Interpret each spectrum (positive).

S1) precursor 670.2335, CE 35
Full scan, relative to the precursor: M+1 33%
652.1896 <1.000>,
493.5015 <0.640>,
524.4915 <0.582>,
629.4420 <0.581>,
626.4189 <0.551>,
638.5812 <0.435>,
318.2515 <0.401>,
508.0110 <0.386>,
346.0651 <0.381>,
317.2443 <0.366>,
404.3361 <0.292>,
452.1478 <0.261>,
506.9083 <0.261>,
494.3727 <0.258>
Ion formula C30H40NO16+; adduct and structure open. Another ion of the same compound would help confirm this. Much of the strong signal is not assigned to this ion. RT 2218 s.

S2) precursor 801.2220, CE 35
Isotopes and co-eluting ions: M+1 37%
301.0721 <1.000> = C16H13O6+,
286.0990 <0.091>
C38H41O19+; most likely C38H41O19 as [M]+. No structure assigned. Likely class: Flavonoids. A better scan would help confirm this. RT 2331 s.
Ranked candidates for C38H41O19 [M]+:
  7% COc1cc(C=CC(=O)OCC2OC(Oc3cc4c(OC5OC(CO)C(O)C(O)C5O)cc(O)cc4[o+]c3-c3ccc(O)c(OC)c3)C(O)C(O)C2O)ccc1O (in silico)
  3% COc1cc(C=CC(=O)OCC2OC(OCC3OC(Oc4cc5c(O)cc(O)cc5[o+]c4-c4ccc(O)c(OC)c4)C(O)C(O)C3O)C(O)C(O)C2O)ccc1O (in silico)
  90% other

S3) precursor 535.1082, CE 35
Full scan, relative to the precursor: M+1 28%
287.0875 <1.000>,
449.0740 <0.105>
Ion formula C24H23O14+; adduct and structure open. A better scan would help confirm this. RT 2361 s.

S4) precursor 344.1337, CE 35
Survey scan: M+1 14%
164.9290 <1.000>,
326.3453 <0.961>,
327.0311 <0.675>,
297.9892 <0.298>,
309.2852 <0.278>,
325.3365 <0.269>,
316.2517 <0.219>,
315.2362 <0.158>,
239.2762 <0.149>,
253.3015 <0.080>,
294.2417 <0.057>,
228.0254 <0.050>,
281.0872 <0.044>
Ion formula C15H22NO8+; adduct and structure open. A better scan would help confirm this. Much of the strong signal is not assigned to this ion. RT 2319 s.

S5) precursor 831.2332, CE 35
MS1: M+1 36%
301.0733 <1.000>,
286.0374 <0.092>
Tentative composition C39H43O20+. A better scan would help confirm this. RT 2286 s.

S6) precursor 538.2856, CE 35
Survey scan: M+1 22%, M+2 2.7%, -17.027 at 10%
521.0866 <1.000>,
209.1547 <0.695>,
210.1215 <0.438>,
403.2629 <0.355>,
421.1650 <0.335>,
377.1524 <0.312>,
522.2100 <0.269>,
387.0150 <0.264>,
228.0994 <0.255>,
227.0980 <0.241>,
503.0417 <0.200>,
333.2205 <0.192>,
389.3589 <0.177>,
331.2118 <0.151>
Tentative composition C24H44NO12+. Much of the strong signal is not assigned to this ion. RT 2270 s.

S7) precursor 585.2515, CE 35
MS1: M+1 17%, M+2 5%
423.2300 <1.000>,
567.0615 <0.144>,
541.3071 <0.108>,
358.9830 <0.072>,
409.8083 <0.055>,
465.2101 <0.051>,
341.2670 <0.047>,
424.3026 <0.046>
Formula candidates: C26H42N4O7PS+ (score 0.29, explains 53%). RT 2332 s.

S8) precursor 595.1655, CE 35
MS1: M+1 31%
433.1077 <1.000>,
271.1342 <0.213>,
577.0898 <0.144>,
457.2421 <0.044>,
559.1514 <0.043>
Tentative composition C27H31O15+. Much of the strong signal is not assigned to this ion. RT 2334 s.

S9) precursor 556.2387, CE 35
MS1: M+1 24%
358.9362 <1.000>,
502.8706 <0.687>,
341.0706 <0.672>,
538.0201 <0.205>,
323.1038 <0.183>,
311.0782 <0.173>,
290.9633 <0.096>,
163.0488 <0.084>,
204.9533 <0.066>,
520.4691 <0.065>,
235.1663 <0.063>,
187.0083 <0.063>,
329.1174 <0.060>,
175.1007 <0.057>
Tentative composition C26H38NO12+. A better scan would help confirm this. Much of the strong signal is not assigned to this ion. RT 2427 s.

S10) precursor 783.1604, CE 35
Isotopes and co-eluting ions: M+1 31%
535.0012 <1.000> = C21H11O17+,
287.0588 <0.566>,
517.2083 <0.077>,
329.0703 <0.062> = C10H17O12+,
765.0042 <0.046>
C33H35O22+; most likely C33H34O22 as [M+H]+. No structure assigned. A better scan would help confirm this. RT 2452 s.
Ranked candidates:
  6% O=C(O)CC(=O)OCC1OC(Oc2cc(O)c3c(=O)cc(-c4ccc(O)c(OC5OC(COC(=O)CC(=O)O)C(O)C(O)C5O)c4)oc3c2)C(O)C(O)C1O as [M+H]+ (in silico)
  5% O=C(O)CC(=O)OCC1OC(Oc2cc3c(OC4OC(COC(=O)CC(=O)O)C(O)C(O)C4O)cc(O)cc3[o+]c2-c2ccc(O)c(O)c2)C(O)C(O)C1O as [M]+
  89% other

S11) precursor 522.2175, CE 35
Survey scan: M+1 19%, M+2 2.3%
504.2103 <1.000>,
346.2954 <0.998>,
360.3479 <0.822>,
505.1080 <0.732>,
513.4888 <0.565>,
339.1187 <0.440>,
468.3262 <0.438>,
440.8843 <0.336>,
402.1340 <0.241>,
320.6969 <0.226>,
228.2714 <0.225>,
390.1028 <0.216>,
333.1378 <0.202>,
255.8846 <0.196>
Tentative composition C22H36NO13+. A better scan would help confirm this. Much of the strong signal is not assigned to this ion. RT 2404 s.

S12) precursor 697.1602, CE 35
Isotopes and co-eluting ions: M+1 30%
535.1235 <1.000> = C28H23O11+ (loss of C2H10O8),
287.1041 <0.938>,
449.0695 <0.084> = C20H17O12+
Tentative composition C30H33O19+. A better scan would help confirm this. RT 2354 s.

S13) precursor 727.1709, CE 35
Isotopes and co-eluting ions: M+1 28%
479.0443 <1.000> = C20H15O14+,
317.1201 <0.757>,
547.1803 <0.654> = C27H31O12+ (loss of C4H4O8),
565.1777 <0.083>
C31H35O20+; most likely C31H34O20 as [M+H]+. No structure assigned. A better scan would help confirm this. RT 2345 s.
Ranked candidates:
  8% COc1cc(-c2oc3cc(OC4OC(CO)C(O)C(O)C4O)cc(O)c3c(=O)c2OC2OC(COC(=O)CC(=O)O)C(O)C(O)C2O)ccc1O as [M+H]+ (in silico)
  4% COc1cc(-c2[o+]c3cc(O)cc(OC4OC(COC(=O)CC(=O)O)C(O)C(O)C4O)c3cc2OC2OC(CO)C(O)C(O)C2O)cc(O)c1O as [M]+
  88% other

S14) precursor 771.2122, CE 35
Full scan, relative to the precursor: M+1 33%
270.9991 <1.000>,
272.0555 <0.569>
Tentative composition C37H39O18+. A better scan would help confirm this. Much of the strong signal is not assigned to this ion. RT 2314 s.

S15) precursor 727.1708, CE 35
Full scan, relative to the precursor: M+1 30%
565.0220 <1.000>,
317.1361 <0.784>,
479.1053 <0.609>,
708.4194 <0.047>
Formula candidates: C23H41N2O20P2+ (score 0.14, explains 76%). RT 2401 s.

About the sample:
Listed for the study as a whole: Petroselinum crispum, blank sample
Acquired on: LTQ-FT (Thermo Fisher Scientific)
This injection: tissue: shoot; organism: Petroselinum crispum; cultivar: Paramount; treatment: greenhouse grown, 34S labeled
Study: LC-MS analysis of parsley
Accession: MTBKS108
